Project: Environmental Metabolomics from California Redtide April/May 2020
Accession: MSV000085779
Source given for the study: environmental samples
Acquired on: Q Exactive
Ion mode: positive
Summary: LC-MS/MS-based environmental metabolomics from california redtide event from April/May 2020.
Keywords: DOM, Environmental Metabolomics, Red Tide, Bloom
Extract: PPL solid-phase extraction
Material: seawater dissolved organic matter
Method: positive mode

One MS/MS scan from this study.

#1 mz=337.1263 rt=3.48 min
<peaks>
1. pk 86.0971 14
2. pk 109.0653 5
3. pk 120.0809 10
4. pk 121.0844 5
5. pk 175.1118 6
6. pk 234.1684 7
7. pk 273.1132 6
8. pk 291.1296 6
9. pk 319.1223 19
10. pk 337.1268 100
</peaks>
Fragments with one fitting formula: 120.0809 C8H10N+, 109.0653 C7H9O+, 86.0971 C5H12N+.
